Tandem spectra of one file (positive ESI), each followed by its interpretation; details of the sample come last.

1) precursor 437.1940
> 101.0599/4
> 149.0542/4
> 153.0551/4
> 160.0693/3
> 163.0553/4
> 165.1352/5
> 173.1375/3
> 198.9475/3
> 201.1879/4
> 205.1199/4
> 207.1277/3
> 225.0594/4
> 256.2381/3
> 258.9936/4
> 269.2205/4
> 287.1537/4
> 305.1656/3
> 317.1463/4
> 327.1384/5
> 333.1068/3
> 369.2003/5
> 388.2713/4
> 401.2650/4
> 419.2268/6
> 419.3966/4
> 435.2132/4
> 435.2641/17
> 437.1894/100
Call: Tentative composition C24H30NaO6+. Another ion of the same compound would help confirm this. Eluted at 311 s.

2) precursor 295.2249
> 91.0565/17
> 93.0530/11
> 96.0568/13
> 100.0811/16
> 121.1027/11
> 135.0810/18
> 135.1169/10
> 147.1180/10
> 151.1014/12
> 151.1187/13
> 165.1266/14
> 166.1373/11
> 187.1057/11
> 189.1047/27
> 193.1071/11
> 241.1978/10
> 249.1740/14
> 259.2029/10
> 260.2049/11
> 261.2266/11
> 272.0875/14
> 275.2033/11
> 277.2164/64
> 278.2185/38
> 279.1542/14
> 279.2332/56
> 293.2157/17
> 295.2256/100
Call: Tentative composition C18H31O3+. Eluted at 311 s.

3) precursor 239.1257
> 105.0335/53 "C7H5O+"
> 112.0391/15
> 117.0921/36 "C6H13O2+"
> 121.0205/15
> 123.0377/11
> 163.0448/8
> 163.0740/100 "C10H11O2+"
> 164.0772/23
> 169.0581/9
> 176.9837/7
> 177.1633/7
> 179.0987/14
> 221.1099/7
> 221.2097/8
> 222.1790/6
> 225.0457/7
> 239.1276/8 "C13H19O4+ (precursor)"
Call: C13H19O4+; most likely C13H18O4 as [M+H]+. No structure assigned. Class: Benzene and substituted derivatives. This scan alone may not settle the call. Eluted at 311 s.
Possible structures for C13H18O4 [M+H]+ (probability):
  1-(2-hydroxypropoxy)propan-2-yl benzoate, CC(O)COCC(C)OC(=O)c1ccccc1 0.17
  1-(1-hydroxypropan-2-yloxy)propan-2-yl benzoate, CC(CO)OCC(C)OC(=O)c1ccccc1 0.08
  2-(2-hydroxypropoxy)propyl benzoate, CC(O)COC(C)COC(=O)c1ccccc1 0.08
  3-(3-hydroxypropoxy)propyl benzoate, O=C(OCCCOCCCO)c1ccccc1 0.05
  2-(1-hydroxypropan-2-yloxy)propyl benzoate, CC(CO)OC(C)COC(=O)c1ccccc1 0.04
  other 0.58

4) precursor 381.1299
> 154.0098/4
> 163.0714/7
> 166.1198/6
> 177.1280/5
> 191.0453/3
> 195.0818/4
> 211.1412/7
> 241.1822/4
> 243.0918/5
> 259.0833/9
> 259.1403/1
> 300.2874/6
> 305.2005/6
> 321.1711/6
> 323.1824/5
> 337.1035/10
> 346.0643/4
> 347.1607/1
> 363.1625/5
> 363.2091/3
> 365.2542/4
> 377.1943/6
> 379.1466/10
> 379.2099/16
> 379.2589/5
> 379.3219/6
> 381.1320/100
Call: Tentative composition C20H22NaO6+. Another ion of the same compound would help confirm this. Eluted at 313 s.

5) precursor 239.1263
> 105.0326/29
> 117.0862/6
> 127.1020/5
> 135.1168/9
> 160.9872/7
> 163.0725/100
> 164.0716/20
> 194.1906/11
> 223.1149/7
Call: Ion formula C13H19O4+; adduct and structure open. This scan alone may not settle the call. Much of the strong signal is not assigned to this ion. Eluted at 313 s.

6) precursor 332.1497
> 83.0363/4
> 124.0764/5 "C7H10NO+"
> 143.0863/5 "C11H11+"
> 149.0255/6
> 149.0605/100 "C9H9O2+"
> 150.0630/4
> 165.0559/5 "C9H9O3+"
> 173.1301/6
> 174.1184/5
> 175.1441/4
> 193.1237/6 "C12H17O2+"
> 203.1133/4
> 213.0488/4
> 277.2053/16
> 278.2179/10
> 280.2113/4
> 287.2014/5
> 295.2242/26
> 296.2270/7
> 297.1381/4
> 298.2263/4
> 330.2212/5
Call: Tentative composition C18H22NO5+. Eluted at 313 s.

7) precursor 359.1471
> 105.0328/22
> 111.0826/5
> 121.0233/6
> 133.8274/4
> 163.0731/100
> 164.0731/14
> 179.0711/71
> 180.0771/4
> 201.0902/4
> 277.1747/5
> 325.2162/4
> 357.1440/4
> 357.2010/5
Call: Ion formula C20H23O6+; adduct and structure open. This scan alone may not settle the call. Much of the strong signal is not assigned to this ion. Eluted at 314 s.

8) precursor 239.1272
> 91.0169/9
> 104.9868/12
> 105.0316/7 "C7H5O+"
> 117.0927/23 "C6H13O2+"
> 135.0367/10
> 136.0906/8
> 163.0264/14
> 163.0757/100 "C10H11O2+"
> 164.0774/30
> 165.0753/10
> 167.1067/5 "C10H15O2+"
> 179.1081/13 "C11H15O2+"
> 203.1448/11
> 221.1310/10
> 223.1396/10
> 223.1618/9
> 234.1254/8
> 239.1308/17
Call: C13H19O4+; most likely C13H18O4 as [M+H]+. No structure assigned. Eluted at 315 s.
Possible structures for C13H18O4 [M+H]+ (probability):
  1-(2-hydroxypropoxy)propan-2-yl benzoate, CC(O)COCC(C)OC(=O)c1ccccc1 0.35
  1-(1-hydroxypropan-2-yloxy)propan-2-yl benzoate, CC(CO)OCC(C)OC(=O)c1ccccc1 0.06
  other 0.59

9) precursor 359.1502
> 105.0361/9
> 107.0826/5
> 113.0938/5
> 121.0287/22 "C7H5O2+"
> 163.0735/100 "C10H11O2+"
> 164.0526/10
> 164.0833/13
> 179.0700/85 "C10H11O3+"
> 181.0772/5
> 211.1417/8
> 213.1046/6
> 223.1546/7
> 225.1498/9
> 227.1551/6
> 248.9752/6
> 325.1255/5
> 325.2044/7
> 325.2357/4
> 343.1333/5
> 357.2066/14
> 359.1484/4 "C20H23O6+ (precursor)"
Call: Ion formula C20H23O6+; adduct and structure open. This scan alone may not settle the call. Eluted at 316 s.

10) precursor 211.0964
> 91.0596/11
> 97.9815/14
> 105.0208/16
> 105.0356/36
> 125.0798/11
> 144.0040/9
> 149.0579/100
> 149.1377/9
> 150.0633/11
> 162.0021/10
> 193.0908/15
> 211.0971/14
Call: Tentative composition C11H15O4+. Eluted at 316 s.

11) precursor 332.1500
> 105.0046/7
> 105.0367/5
> 145.1023/5 "C11H13+"
> 149.0253/9
> 149.0614/100 "C9H9O2+"
> 149.0898/7
> 150.0596/13
> 153.1155/5
> 157.1145/8
> 159.0732/6
> 166.9934/6
> 193.0645/5
> 221.0331/7
> 231.2144/8
> 233.0587/8 "C16H9O2+"
> 244.2135/5
> 249.1116/6 "C14H17O4+"
> 265.2046/6
> 277.2176/8
> 279.1761/5
> 281.2098/5
> 286.1953/5
> 291.1637/4
> 295.2117/9
> 296.2247/4
> 299.1954/6
> 313.2643/7
> 316.1268/5
Call: C18H22NO5+; most likely C18H18O5 as [M+NH4]+. No structure assigned. This scan alone may not settle the call. Eluted at 316 s.
Possible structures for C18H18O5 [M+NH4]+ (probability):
  Diethylene glycol dibenzoate, O=C(OCCOCCOC(=O)c1ccccc1)c1ccccc1 0.32
  other 0.68

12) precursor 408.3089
> 99.0553/2
> 109.1021/2 "C8H13+"
> 126.0548/30 "C6H8NO2+"
> 127.0592/3
> 209.0801/2 "C11H13O4+"
> 263.1356/1
> 408.3107/100 "C24H42NO4+ (precursor)"
Call: Tentative composition C24H42NO4+. Eluted at 317 s.

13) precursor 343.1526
> 95.0856/5 "C7H11+"
> 99.0872/6
> 105.0340/25 "C7H5O+"
> 120.0911/5
> 125.0863/5
> 163.0734/100 "C10H11O2+"
> 164.0480/5
> 164.0835/14
> 282.2807/5
> 296.2920/4
> 324.2588/4
> 341.0801/4
> 341.1965/22
Call: Tentatively Di(propylene glycol) dibenzoate, CC(COCC(C)OC(=O)c1ccccc1)OC(=O)c1ccccc1 (C20H22O5, [M+H]+). Eluted at 317 s.
Possible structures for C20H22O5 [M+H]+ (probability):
  Di(propylene glycol) dibenzoate, CC(COCC(C)OC(=O)c1ccccc1)OC(=O)c1ccccc1 0.55
  2-(2-benzoyloxypropoxy)propyl benzoate, CC(COC(=O)c1ccccc1)OCC(C)OC(=O)c1ccccc1 0.07
  3-(3-benzoyloxypropoxy)propyl benzoate, O=C(OCCCOCCCOC(=O)c1ccccc1)c1ccccc1 0.07
  other 0.31

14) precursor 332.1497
> 105.0309/8
> 121.1031/5
> 149.0592/100 "C9H9O2+"
> 150.0623/11
> 153.0918/5 "C9H13O2+"
> 163.1095/4
> 165.0347/6
> 173.1272/5
> 177.1593/4
> 193.1132/4
> 195.1085/5
> 207.1780/4
> 244.0982/4 "C14H14NO3+"
> 277.2270/10
> 295.2285/9
> 305.3151/4
> 312.2744/6
> 315.1223/5 "C18H19O5+"
Call: Tentative composition C18H22NO5+. Eluted at 317 s.

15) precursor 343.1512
> 91.0596/5
> 105.0349/27 "C7H5O+"
> 109.1035/4
> 140.0755/5
> 141.0790/5
> 147.1193/5
> 163.0280/10
> 163.0742/100 "C10H11O2+"
> 163.1480/5 "C12H19+"
> 164.0820/9
> 165.1373/4
> 169.0889/7
> 227.1345/4
> 309.2322/6
> 325.1853/5
> 325.2261/5
> 341.1606/4
Call: Tentatively Di(propylene glycol) dibenzoate, CC(COCC(C)OC(=O)c1ccccc1)OC(=O)c1ccccc1 (C20H22O5, [M+H]+). This scan alone may not settle the call. Eluted at 320 s.
Possible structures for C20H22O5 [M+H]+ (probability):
  Di(propylene glycol) dibenzoate, CC(COCC(C)OC(=O)c1ccccc1)OC(=O)c1ccccc1 0.59
  2-(2-benzoyloxypropoxy)propyl benzoate, CC(COC(=O)c1ccccc1)OCC(C)OC(=O)c1ccccc1 0.08
  3-(3-benzoyloxypropoxy)propyl benzoate, O=C(OCCCOCCCOC(=O)c1ccccc1)c1ccccc1 0.06
  other 0.27

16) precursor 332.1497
> 95.0802/7
> 105.0196/9 "C3H5O4+"
> 115.9263/7
> 126.1065/12
> 149.0148/14
> 149.0592/100 "C9H9O2+"
> 150.0663/25
> 161.1374/9
> 171.1334/9
> 173.1139/24
> 195.1212/8
> 195.1401/10 "C12H19O2+"
> 199.0959/11 "C10H15O4+"
> 201.1631/7 "C15H21+"
> 205.1139/13
> 219.1219/10
> 226.2144/10
> 229.0757/7
> 237.0804/7
> 247.0708/16
> 263.0726/8
> 277.2108/12
> 279.1913/7
> 288.1214/9 "C16H18NO4+"
> 295.2242/23
> 296.2382/11
> 315.1924/15
> 330.1317/7
Call: Tentative composition C18H22NO5+. Eluted at 320 s.

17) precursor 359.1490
> 105.0004/6
> 105.0355/4
> 121.0252/10
> 149.0603/6 "C9H9O2+"
> 151.1164/4
> 163.0318/4
> 163.0752/100 "C10H11O2+"
> 179.0710/32 "C10H11O3+"
> 180.0706/10
> 181.0941/5
> 189.1104/5 "C9H17O4+"
> 208.1266/6
> 211.1694/4
> 212.9982/5
> 247.0824/8
> 251.2065/4
> 304.2275/5
> 321.1616/5
> 325.2319/6
> 343.1954/7
> 343.2222/5
> 343.2572/5
> 357.1707/7
> 357.2008/11
Call: C20H23O6+; most likely C20H22O6 as [M+H]+. No structure assigned. Eluted at 320 s.

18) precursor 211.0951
> 95.0829/8
> 105.0113/7
> 105.0311/17
> 135.0882/10
> 147.1103/5
> 149.0601/100 "C9H9O2+"
> 150.0471/10
> 151.1067/8
> 167.0817/6
> 169.0914/8
> 193.1291/8
> 195.1118/7
> 195.1395/18
Call: Likely 2-(2-Hydroxyethoxy)ethyl benzoate, O=C(OCCOCCO)c1ccccc1 (C11H14O4, [M+H]+). Eluted at 321 s.
Possible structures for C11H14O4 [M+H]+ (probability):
  2-(2-Hydroxyethoxy)ethyl benzoate, O=C(OCCOCCO)c1ccccc1 0.70
  other 0.30

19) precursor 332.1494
> 105.0316/9 "C7H5O+"
> 123.1161/4 "C9H15+"
> 149.0187/7
> 149.0583/100 "C9H9O2+"
> 150.0596/13
> 165.0446/5
> 173.1172/6 "C9H17O3+"
> 213.1509/4
> 214.9999/5
> 249.0793/4
> 317.1347/4
Call: Ion formula C18H22NO5+; adduct and structure open. This scan alone may not settle the call. Eluted at 321 s.
Possible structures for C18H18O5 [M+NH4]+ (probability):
  Diethylene glycol dibenzoate, O=C(OCCOCCOC(=O)c1ccccc1)c1ccccc1 0.30
  other 0.70

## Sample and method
Source given for the study: environmental samples
Instrument: maXis
Setting: temperate forest facility
Material: soil swab near human cadaver
Method: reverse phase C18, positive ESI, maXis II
Treatment: cadaver decomposition
Title: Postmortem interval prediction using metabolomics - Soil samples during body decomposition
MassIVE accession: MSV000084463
